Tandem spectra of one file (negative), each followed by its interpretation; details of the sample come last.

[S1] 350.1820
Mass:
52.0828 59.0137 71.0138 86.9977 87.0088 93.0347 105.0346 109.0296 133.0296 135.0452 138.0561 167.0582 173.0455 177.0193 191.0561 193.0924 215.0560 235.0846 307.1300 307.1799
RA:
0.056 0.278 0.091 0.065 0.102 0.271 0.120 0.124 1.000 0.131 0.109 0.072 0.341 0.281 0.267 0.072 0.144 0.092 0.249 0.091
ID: Low-mass fragments fit 138.0561 C7H8NO2-, 109.0296 C6H5O2-, 93.0347 C6H5O-, 87.0088 C3H3O3-, 71.0138 C3H3O2-, 59.0137 C2H3O2-. No confident formula. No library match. CE 27.5.

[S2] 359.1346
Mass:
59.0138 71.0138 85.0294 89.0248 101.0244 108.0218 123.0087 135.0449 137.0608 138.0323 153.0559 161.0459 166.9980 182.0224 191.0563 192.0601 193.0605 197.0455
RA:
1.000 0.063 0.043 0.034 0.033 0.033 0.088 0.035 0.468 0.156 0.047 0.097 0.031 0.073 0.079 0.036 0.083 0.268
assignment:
[C2H3O2-] [C3H3O2-] [C4H5O2-] - - - - - [C8H9O2-] [C7H6O3-•] [C8H9O3-] [C6H9O5-] - - [C7H11O6-] - - [C9H9O5-]
ID: Tentatively OCCc1ccc(OC2OC(CO)C(O)C(O)C2O)cc1 or a related isomer (C14H20O7, [M+CH3COO]-). Confidence 0.65. CE 27.5.
Chance of each structure for C14H20O7 [M+CH3COO]-: OCCc1ccc(OC2OC(CO)C(O)C(O)C2O)cc1 0.65; not listed 0.35

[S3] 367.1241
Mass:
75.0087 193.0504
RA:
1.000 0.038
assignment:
[C2H3O3-] -
ID: Ion formula probably C14H23O11-. Confidence 0.79. CE 27.5.

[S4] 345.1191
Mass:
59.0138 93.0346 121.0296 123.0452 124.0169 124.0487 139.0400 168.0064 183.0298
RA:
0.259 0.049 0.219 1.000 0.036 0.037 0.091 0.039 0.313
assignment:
[C2H3O2-] [C6H5O-] [C7H5O2-] [C7H7O2-] - - [C7H7O3-] - [C8H7O5-]
ID: [M+CH3COO]- of C13H18O7; probably Cc1cc(O)cc(OC2OC(CO)C(O)C(O)C2O)c1 or a near isomer. Confidence 0.72. CE 27.5.
Chance of each structure for C13H18O7 [M+CH3COO]-: Cc1cc(O)cc(OC2OC(CO)C(O)C(O)C2O)c1 0.44; not listed 0.56

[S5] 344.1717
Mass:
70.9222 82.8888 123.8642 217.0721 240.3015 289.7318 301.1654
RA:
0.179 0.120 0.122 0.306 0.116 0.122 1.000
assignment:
- - - [C9H13O6-] - - [C15H25O6- (HNCO lost)]
ID: Ion formula probably C16H26NO7-. Confidence 0.66. CE 27.5.
Chance of each structure for C15H25NO5 [M+HCOO]-: Rinderine, CC(C)C(O)(C(=O)OCC1=CCN2CCC(O)C12)C(C)O 0.13; not listed 0.87

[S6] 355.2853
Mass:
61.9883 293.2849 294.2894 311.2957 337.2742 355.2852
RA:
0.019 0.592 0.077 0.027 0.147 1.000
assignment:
- [C20H37O- (CH2O3 lost)] - [C20H39O2- (CO2 lost)] [C21H37O3- (H2O lost)] [C21H39O4- precursor]
ID: Tentatively Japanic acid, O=C(O)CCCCCCCCCCCCCCCCCCCC(=O)O or a related isomer (C21H40O4, [M-H]-). Likely class: Fatty Acyls. Confidence 0.51. CE 27.5.
Chance of each structure for C21H40O4 [M-H]-: Japanic acid, O=C(O)CCCCCCCCCCCCCCCCCCCC(=O)O 0.39; not listed 0.61

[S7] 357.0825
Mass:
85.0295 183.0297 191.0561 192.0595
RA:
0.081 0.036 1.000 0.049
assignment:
[C4H5O2-] - [C7H11O6-] -
ID: Tentatively COc1cc(C(=O)OC2CC(O)(C(=O)O)CC(O)C2O)cc(O)c1O or a related isomer (C15H18O10, [M-H]-). Likely class: Organooxygen compounds. Confidence 0.52. CE 27.5.
Chance of each structure for C15H18O10 [M-H]-: COc1cc(C(=O)OC2CC(O)(C(=O)O)CC(O)C2O)cc(O)c1O 0.21; not listed 0.79

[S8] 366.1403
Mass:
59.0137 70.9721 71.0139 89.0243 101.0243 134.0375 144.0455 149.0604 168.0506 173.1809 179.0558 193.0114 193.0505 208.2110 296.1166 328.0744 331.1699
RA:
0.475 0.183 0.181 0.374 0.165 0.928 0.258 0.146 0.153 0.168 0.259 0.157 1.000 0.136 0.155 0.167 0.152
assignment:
[C2H3O2-] - [C3H3O2-] [C3H5O3-] [C4H5O3-] [C8H6O2-•] [C9H6NO-] [C9H9O2-] [C4H10NO6-] - [C6H11O6-] - [C10H9O4-] - - - -
ID: Ion formula probably C14H24NO10-. Confidence 0.61. CE 27.5.
Chance of each structure for C14H25NO10 [M-H]-: CC(=O)NC1C(O)OC(CO)C(O)C1OC1OC(C)C(O)C(O)C1O 0.16; CC(=O)NC1C(O)OC(CO)C(OC2CC(O)C(O)C(CO)O2)C1O 0.04; not listed 0.80

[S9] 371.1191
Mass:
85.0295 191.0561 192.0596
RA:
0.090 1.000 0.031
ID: Losses from the precursor: C6H12O6 to 191.0561. Low-mass fragments fit 85.0295 C4H5O2-. No confident formula. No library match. CE 27.5.

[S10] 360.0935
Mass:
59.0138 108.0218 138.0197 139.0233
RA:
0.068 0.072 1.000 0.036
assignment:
[C2H3O2-] - [C6H4NO3-] -
ID: Tentatively p-Nitrophenyl-alpha-galactopyranoside, O=[N+]([O-])c1ccc(OC2OC(CO)C(O)C(O)C2O)cc1 or a related isomer (C12H15NO8, [M+CH3COO]-). Confidence 0.52. CE 27.5.
Chance of each structure for C12H15NO8 [M+CH3COO]-: p-Nitrophenyl-alpha-galactopyranoside, O=[N+]([O-])c1ccc(OC2OC(CO)C(O)C(O)C2O)cc1 0.52; O=[N+]([O-])c1ccccc1OC1OC(CO)C(O)C(O)C1O 0.24; not listed 0.24

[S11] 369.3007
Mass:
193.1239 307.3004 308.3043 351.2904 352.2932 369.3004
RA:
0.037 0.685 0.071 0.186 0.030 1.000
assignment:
[C12H17O2-] [C21H39O- (CH2O3 lost)] - [C22H39O3- (H2O lost)] - [C22H41O4- precursor]
ID: [M-H]- of C22H42O4; probably Docosanedioate, O=C(O)CCCCCCCCCCCCCCCCCCCCC(=O)O or a near isomer. Likely class: Fatty Acyls. Confidence 0.74. CE 27.5.
Chance of each structure for C22H42O4 [M-H]-: Docosanedioate, O=C(O)CCCCCCCCCCCCCCCCCCCCC(=O)O 0.74; not listed 0.26

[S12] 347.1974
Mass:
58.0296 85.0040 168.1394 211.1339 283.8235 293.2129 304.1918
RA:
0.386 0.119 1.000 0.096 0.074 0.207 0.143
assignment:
[C2H4NO-] [C2HN2O2-] [C10H18NO-] [C12H19O3-] - - [C18H26NO3- (HNCO lost)]
ID: Ion formula probably C19H27N2O4-. Confidence 0.69. CE 27.5.
Chance of each structure for C19H28N2O4 [M-H]-: COc1cc(CNC(=O)CCCCC=CC(C)C)ccc1OC(N)=O (in silico) 0.15; not listed 0.85

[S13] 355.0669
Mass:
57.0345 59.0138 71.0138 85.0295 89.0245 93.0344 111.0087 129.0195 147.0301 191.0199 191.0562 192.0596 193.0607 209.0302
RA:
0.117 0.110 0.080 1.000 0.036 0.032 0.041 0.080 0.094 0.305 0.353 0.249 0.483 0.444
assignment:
[C3H5O-] [C2H3O2-] [C3H3O2-] [C4H5O2-] - - [C5H3O3-] [C5H5O4-] [C5H7O5-] [C6H7O7-] [C7H11O6-] - - [C6H9O8-]
ID: [M-H]- of C15H16O10; probably Coumaroyl + C6H9O8, O=C(C=Cc1ccc(O)cc1)OC(C(=O)O)C(O)C(O)C(O)C(=O)O or a near isomer. Confidence 0.76. CE 27.5.
Chance of each structure for C15H16O10 [M-H]-: Coumaroyl + C6H9O8, O=C(C=Cc1ccc(O)cc1)OC(C(=O)O)C(O)C(O)C(O)C(=O)O 0.13; not listed 0.87

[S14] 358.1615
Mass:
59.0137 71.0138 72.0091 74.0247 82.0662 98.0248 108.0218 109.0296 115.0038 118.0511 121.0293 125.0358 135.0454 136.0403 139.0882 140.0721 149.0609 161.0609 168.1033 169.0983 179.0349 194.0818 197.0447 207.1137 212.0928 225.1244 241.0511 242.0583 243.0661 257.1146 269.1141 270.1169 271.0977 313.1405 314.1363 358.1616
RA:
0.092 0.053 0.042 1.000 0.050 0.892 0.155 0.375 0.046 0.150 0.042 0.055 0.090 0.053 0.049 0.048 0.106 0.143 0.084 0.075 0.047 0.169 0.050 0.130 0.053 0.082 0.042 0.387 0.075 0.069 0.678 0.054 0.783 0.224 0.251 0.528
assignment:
[C2H3O2-] [C3H3O2-] [C2H2NO2-] [C2H4NO2-] [C5H8N-] [C4H4NO2-] [C6H4O2-•] [C6H5O2-] [C4H3O4-] [C4H8NO3-] [C7H5O2-] [C5H5N2O2-] [C8H7O2-] [C7H6NO2-] [C7H11N2O-] [C7H10NO2-] [C9H9O2-] [C10H9O2-] [C9H14NO2-] [C8H13N2O2-] [C9H7O4-] [C10H12NO3-] - [C11H15N2O2-] [C10H14NO4-] [C11H17N2O3-] - [C14H10O4-•] [C14H11O4-] [C11H17N2O5-] [C12H17N2O5- (C3H7NO2 lost)] - - [C14H21N2O6- (CH3NO lost)] [C13H20N3O6- (C2H4O lost)] [C15H24N3O7- precursor]
ID: Ion formula probably C15H24N3O7-. Confidence 0.79. CE 27.5.

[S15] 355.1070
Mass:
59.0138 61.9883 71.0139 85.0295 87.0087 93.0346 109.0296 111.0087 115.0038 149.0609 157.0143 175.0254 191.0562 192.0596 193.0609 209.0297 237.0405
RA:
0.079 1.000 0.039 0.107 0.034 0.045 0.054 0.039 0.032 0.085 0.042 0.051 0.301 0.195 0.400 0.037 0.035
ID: Low-mass fragments fit 109.0296 C6H5O2-, 85.0295 C4H5O2-, 59.0138 C2H3O2-. No confident formula. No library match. CE 27.5.

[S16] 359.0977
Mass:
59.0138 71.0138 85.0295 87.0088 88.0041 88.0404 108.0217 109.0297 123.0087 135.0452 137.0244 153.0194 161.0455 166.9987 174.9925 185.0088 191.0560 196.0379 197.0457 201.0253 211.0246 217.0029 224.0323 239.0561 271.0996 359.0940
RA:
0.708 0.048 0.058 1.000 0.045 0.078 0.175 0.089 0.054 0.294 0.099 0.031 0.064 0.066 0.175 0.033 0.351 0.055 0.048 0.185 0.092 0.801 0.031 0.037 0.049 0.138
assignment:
[C2H3O2-] [C3H3O2-] [C4H5O2-] [C3H3O3-] - - [C6H4O2-•] [C6H5O2-] - [C8H7O2-] [C7H5O3-] - [C6H9O5-] - - - [C7H11O6-] - [C9H9O5-] [C4H9O9-] [C9H7O6-] - - - - -
ID: Ion formula probably C15H19O10-. Confidence 0.59. CE 27.5.

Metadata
Organism listed for the study: Bergenia purpurascens
Mass spectrometer: Q Exactive
Data set: Reference metabolome of Bergenia purpurascens, several tissues, redundant spectra removed
